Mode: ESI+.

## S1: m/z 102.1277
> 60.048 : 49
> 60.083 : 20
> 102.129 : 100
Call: Tentative composition C6H16N+. Elutes at 45 s.

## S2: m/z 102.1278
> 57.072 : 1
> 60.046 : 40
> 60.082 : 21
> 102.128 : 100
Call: Tentative composition C6H16N+. Elutes at 132 s.

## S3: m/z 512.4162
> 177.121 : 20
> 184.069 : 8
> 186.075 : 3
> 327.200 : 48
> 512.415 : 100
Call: Tentatively Dodecylheptaglycol, CCCCCCCCCCCCOCCOCCOCCOCCOCCOCCOCCO or a related isomer (C26H54O8, [M+NH4]+). Confidence 0.56. Elutes at 134 s.
Candidates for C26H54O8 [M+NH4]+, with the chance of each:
- Dodecylheptaglycol, CCCCCCCCCCCCOCCOCCOCCOCCOCCOCCOCCO (56%)
- not listed (44%)
Peaks:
- 186.075 = C8H12NO4+
- 327.200 = C14H31O8+
- 512.415 = C26H58NO8+ precursor

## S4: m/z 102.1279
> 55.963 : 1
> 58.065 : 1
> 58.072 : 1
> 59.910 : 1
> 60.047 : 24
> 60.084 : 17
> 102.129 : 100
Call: Tentative composition C6H16N+. Elutes at 145 s.

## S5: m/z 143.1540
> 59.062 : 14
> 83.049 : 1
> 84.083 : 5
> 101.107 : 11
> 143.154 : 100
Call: Ion C8H19N2+, likely [M+H]+ of C8H18N2; structure open. Elutes at 148 s.

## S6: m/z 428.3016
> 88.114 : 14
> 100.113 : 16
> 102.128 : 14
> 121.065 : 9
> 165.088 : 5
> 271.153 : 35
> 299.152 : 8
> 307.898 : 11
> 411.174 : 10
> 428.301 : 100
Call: Low-mass fragments fit 102.128 C6H16N+, 100.113 C6H14N+. Elutes at 149 s.

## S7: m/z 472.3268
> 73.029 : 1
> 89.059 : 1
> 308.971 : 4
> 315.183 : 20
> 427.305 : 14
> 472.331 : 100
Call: Tentative composition C25H46NO7+. A better scan would help confirm this. Elutes at 150 s.

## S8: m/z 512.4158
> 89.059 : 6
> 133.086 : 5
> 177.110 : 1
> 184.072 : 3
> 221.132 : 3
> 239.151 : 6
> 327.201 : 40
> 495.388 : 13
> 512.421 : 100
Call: Mass differences fit NH3 to 495.388. Low-mass fragments fit 89.059 C4H9O2+. Commonly read as 89.059 (polyethylene glycol unit), though other structures fit. Elutes at 159 s.

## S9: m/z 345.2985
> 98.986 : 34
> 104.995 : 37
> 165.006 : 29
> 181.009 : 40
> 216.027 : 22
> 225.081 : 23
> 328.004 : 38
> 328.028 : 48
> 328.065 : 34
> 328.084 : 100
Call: Ion formula C20H41O4+; adduct and structure open. A better scan would help confirm this. Some main peaks are unassigned, so the spectrum may be mixed. Elutes at 181 s.

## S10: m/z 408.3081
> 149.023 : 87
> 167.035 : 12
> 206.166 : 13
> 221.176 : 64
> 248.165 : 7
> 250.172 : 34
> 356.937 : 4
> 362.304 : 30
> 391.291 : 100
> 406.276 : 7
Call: Ion formula C24H42NO4+; adduct and structure open. Confidence 0.99. Elutes at 181 s.
Peaks:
- 149.023 = C8H5O3+
- 167.035 = C8H7O4+
- 221.176 = C11H25O4+
- 248.165 = C15H22NO2+
- 362.304 = C23H40NO2+ loss of CH2O2

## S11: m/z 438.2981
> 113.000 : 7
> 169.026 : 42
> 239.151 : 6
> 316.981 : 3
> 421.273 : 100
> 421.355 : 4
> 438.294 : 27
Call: Mass differences fit NH3 to 421.273. Tentative formulas, best first: C21H45NO6P+ (score 0.72, explains 78%). Assuming C21H45NO6P+: main product ions: 421.273 C21H42O6P+, 169.026 C4H10O5P+, 113.000 CH6O4P+. Elutes at 187 s.

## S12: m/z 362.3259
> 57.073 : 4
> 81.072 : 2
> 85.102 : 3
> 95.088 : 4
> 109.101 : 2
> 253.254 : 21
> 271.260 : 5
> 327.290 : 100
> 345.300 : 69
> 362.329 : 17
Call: Likely the lipid MG 17:0 (C20H40O4, [M+NH4]+). Confidence 0.83. Elutes at 194 s.
Peaks:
- 253.254 = C17H33O+
- 327.290 = C20H39O3+ loss of H2O + NH3
- 345.300 = C20H41O4+ loss of NH3
- 362.329 = C20H44NO4+ precursor

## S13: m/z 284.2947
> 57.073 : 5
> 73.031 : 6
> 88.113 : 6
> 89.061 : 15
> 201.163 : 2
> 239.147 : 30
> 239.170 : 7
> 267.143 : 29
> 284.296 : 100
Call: Tentative composition C18H38NO+. Elutes at 204 s.

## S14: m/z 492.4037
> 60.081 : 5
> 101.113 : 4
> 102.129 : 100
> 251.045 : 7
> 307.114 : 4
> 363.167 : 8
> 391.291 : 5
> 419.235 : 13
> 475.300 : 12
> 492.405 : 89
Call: Tentative composition C28H55NNaO4+. Another ion of the same compound would help confirm this. Confidence 0.87. Elutes at 210 s.
Peaks:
- 60.081 = C3H10N+
- 102.129 = C6H16N+
- 492.405 = C28H55NNaO4+ precursor

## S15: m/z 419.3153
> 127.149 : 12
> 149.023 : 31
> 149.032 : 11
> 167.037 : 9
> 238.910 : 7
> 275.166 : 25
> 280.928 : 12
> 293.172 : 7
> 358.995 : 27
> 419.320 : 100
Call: Tentative composition C26H43O4+. Elutes at 281 s.

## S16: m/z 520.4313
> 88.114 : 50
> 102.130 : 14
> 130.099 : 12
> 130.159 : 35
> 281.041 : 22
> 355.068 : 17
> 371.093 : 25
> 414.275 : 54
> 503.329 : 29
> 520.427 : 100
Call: Low-mass fragments fit 130.159 C8H20N+. Elutes at 308 s.

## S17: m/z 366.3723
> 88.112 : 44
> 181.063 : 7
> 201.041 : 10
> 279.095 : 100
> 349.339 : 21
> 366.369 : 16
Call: Tentative composition C24H48NO+. Some main peaks are unassigned, so the spectrum may be mixed. Elutes at 325 s.

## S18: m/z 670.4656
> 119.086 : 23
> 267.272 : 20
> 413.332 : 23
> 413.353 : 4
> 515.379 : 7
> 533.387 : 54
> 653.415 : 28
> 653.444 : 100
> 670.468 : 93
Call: Tentative composition C40H64NO7+. Confidence 0.87. Elutes at 326 s.
Peaks:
- 119.086 = C9H11+
- 653.444 = C40H61O7+ loss of NH3
- 670.468 = C40H64NO7+ precursor

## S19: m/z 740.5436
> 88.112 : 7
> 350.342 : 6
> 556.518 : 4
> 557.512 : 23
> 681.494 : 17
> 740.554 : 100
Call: Low-mass fragments fit 88.112 C5H14N+. Tentative formulas, best first: C45H74NO7+ (score 0.29, explains 100%). Elutes at 327 s.

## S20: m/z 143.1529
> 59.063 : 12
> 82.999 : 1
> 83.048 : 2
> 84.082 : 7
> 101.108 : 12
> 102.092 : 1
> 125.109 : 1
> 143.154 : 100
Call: Ion C8H19N2+, likely [M+H]+ of C8H18N2; structure open. Class: Organonitrogen compounds. Confidence 0.87. Elutes at 392 s.
Candidates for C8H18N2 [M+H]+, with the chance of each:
- N,N'-di(propan-2-yl)ethene-1,2-diamine, CC(C)NC=CNC(C)C (6%)
- N,N'-di(propan-2-yl)ethanimidamide, CC(=NC(C)C)NC(C)C (6%)
- not listed (88%)
Peaks:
- 84.082 = C5H10N+ loss of C3H9N
- 101.108 = C5H13N2+ loss of C3H6
- 143.154 = C8H19N2+ precursor

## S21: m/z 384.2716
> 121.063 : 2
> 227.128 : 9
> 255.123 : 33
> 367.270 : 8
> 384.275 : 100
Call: Tentative composition C21H38NO5+. A better scan would help confirm this. Confidence 0.61. Elutes at 410 s.
Peaks:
- 227.128 = C12H19O4+
- 255.123 = C13H19O5+
- 384.275 = C21H38NO5+ precursor

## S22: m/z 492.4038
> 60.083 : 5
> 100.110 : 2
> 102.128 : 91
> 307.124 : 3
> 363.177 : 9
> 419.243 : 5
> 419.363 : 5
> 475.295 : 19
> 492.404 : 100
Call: Tentative composition C30H54NO4+. The call may need more than this one scan. Confidence 0.53. Elutes at 413 s.

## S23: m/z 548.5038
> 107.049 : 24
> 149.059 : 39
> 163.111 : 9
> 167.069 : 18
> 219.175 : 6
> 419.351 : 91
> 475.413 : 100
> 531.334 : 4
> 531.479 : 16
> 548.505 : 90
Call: [M+NH4]+ of C35H62O3; probably Irganox 1076, CCCCCCCCCCCCCCCCCCOC(=O)CCc1cc(C(C)(C)C)c(O)c(C(C)(C)C)c1 or a near isomer. Confidence 0.87. Elutes at 485 s.
Candidates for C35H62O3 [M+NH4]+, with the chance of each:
- Irganox 1076, CCCCCCCCCCCCCCCCCCOC(=O)CCc1cc(C(C)(C)C)c(O)c(C(C)(C)C)c1 (43%)
- octadecyl 3-(2,3-ditert-butyl-4-hydroxyphenyl)propanoate, CCCCCCCCCCCCCCCCCCOC(=O)CCc1ccc(O)c(C(C)(C)C)c1C(C)(C)C (3%)
- not listed (54%)
Peaks:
- 107.049 = C7H7O+
- 149.059 = C9H9O2+
- 163.111 = C11H15O+
- 219.175 = C15H23O+
- 419.351 = C27H47O3+
- 475.413 = C31H55O3+ loss of C4H11N
- 531.479 = C35H63O3+ loss of NH3
- 548.505 = C35H66NO3+ precursor

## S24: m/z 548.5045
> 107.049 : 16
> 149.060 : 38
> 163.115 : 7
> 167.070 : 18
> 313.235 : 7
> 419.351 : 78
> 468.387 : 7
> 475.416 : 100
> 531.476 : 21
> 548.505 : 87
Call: [M+NH4]+ of C35H62O3; probably Irganox 1076, CCCCCCCCCCCCCCCCCCOC(=O)CCc1cc(C(C)(C)C)c(O)c(C(C)(C)C)c1 or a near isomer. Confidence 0.89. Elutes at 508 s.
Candidates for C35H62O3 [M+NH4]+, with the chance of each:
- Irganox 1076, CCCCCCCCCCCCCCCCCCOC(=O)CCc1cc(C(C)(C)C)c(O)c(C(C)(C)C)c1 (41%)
- not listed (59%)
Peaks:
- 107.049 = C7H7O+
- 149.060 = C9H9O2+
- 167.070 = C9H11O3+
- 419.351 = C27H47O3+
- 475.416 = C31H55O3+ loss of C4H11N
- 531.476 = C35H63O3+ loss of NH3
- 548.505 = C35H66NO3+ precursor

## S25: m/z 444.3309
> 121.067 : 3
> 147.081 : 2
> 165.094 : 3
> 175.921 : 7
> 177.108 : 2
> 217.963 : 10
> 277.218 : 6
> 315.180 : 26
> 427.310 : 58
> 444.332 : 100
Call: Ion formula C24H46NO6+; adduct and structure open. A better scan would help confirm this. Elutes at 1076 s.

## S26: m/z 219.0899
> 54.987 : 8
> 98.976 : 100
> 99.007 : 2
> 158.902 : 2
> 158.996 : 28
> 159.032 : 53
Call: Likely metal adduct ion. Confidence 0.71. Elutes at 1079 s.

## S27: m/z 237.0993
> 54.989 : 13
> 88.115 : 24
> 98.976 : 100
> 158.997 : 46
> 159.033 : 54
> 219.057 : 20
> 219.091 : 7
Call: Reads as calcium adduct ion (CaC6H19N3O4+). Confidence 0.56. Elutes at 1082 s.

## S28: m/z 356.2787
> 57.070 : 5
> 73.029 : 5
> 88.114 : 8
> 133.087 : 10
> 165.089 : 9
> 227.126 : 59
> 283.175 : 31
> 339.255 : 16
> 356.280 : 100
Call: Ion formula C20H38NO4+; adduct and structure open. Elutes at 1087 s.

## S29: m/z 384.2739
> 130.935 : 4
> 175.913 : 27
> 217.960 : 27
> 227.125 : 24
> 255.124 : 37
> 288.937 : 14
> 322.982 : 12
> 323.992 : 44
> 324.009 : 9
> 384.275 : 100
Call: Tentative composition C21H38NO5+. A better scan would help confirm this. Elutes at 1092 s.

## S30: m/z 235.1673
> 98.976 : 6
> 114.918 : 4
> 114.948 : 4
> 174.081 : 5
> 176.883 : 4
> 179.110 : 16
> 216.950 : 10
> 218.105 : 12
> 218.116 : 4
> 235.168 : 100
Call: Tentative composition C15H23O2+. The call may need more than this one scan. Elutes at 1100 s.

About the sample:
This injection: method: QTOF positive mode; run type: standard; material: lipid standards
Data set: Metabolomics Workbench ST000777 - GNPS - Metabolic Adaptations to Chronic and Acute Exercise in Overweight Adults (ATX-Study) preliminary data
Keywords: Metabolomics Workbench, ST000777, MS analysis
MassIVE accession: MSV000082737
